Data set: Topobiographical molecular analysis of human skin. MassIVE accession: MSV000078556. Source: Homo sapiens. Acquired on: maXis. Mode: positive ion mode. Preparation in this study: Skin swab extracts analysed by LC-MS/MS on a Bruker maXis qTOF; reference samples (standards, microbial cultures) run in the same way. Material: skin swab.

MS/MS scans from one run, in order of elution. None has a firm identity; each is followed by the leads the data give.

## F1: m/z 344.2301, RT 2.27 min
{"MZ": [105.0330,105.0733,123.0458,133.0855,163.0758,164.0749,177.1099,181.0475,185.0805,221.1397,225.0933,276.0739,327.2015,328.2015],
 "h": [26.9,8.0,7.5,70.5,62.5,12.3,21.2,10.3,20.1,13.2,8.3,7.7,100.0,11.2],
 "assignment": ["C7H5O+","","","C6H13O3+","C10H11O2+","","C8H17O4+","","C9H13O4+","","","","C14H31O8+",""]}
-> Tentatively heptaethylene glycol, OCCOCCOCCOCCOCCOCCOCCO (C14H30O8, [M+NH4]+). This scan alone may not settle the call. (p = 0.70).
Chance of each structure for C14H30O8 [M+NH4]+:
- heptaethylene glycol, OCCOCCOCCOCCOCCOCCOCCO, p=0.70
- other, p=0.30

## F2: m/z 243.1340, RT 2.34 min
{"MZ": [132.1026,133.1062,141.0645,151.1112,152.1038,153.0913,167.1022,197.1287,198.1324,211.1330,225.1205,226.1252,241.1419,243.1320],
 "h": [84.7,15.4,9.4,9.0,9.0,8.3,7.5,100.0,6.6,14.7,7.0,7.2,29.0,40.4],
 "assignment": ["C6H14NO2+","","C6H9N2O2+","C10H15O+","","C9H13O2+","C5H15N2O4+","C10H17N2O2+","","","C11H17N2O3+","","","precursor"]}
-> C11H19N2O4+; most likely C11H18N2O4 as [M+H]+. No structure assigned. Class: Carboxylic acids and derivatives. (p = 0.80).
Chance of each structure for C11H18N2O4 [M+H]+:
- Pyroglutamylleucine, CC(C)CC(NC(=O)C1CCC(=O)N1)C(=O)O, p=0.37
- PyroglutamylIsoleucine, CCC(C)C(NC(=O)C1CCC(=O)N1)C(=O)O, p=0.16
- 2-[(5-oxopyrrolidine-2-carbonyl)amino]hexanoic acid, CCCCC(NC(=O)C1CCC(=O)N1)C(=O)O, p=0.04
- other, p=0.43

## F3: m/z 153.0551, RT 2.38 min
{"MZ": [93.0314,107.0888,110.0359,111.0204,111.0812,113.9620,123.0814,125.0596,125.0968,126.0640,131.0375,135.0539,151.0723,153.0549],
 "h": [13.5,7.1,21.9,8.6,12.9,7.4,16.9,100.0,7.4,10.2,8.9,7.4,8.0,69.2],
 "assignment": ["C6H5O+","","","","","","","C7H9O2+","","","","","","precursor"]}
-> C8H9O3+; most likely C8H8O3 as [M+H]+. No structure assigned. (p = 0.72).
Chance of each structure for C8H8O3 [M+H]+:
- 4-Methoxytoluchinon, COC1=CC=C(C)C(=O)C1=O, p=0.05
- 5,6-dimethylcyclohex-5-ene-1,2,4-trione, CC1=C(C)C(=O)C(=O)CC1=O, p=0.05
- 3-Methoxy-2,5-toluquinone, COC1=CC(=O)C=C(C)C1=O, p=0.04
- other, p=0.86
